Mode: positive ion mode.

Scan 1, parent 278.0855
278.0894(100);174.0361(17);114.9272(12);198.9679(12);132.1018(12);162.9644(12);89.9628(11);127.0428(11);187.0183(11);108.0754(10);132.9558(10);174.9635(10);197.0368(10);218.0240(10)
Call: Low-mass fragments fit 132.1018 C6H14NO2+. Retention 0.6 min.

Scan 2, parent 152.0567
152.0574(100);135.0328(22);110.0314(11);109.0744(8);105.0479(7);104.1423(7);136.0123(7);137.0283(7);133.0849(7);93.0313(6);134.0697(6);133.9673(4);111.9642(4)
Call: Ion formula C5H6N5O+; adduct and structure open. Retention 0.6 min.

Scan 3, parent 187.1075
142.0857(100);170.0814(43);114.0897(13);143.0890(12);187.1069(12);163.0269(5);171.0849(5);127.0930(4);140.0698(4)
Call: Best ion formula, uncertain: C8H15N2O3+. Another ion of the same compound would help confirm this. Estimated probability 0.72. Retention 1.3 min.
Peaks: 187.1069 precursor | 170.0814 C8H12NO3+ (NH3 lost) | 142.0857 C7H12NO2+ (CH3NO lost) | 140.0698 C7H10NO2+ (CH5NO lost)

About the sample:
Sample origin: Homo sapiens
MS platform: maXis 4G
Preparation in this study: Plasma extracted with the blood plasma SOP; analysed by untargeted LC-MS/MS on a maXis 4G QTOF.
Clinical group: liver cirrhosis
Material: blood plasma
Project: Nobel twin study blood plasma
MassIVE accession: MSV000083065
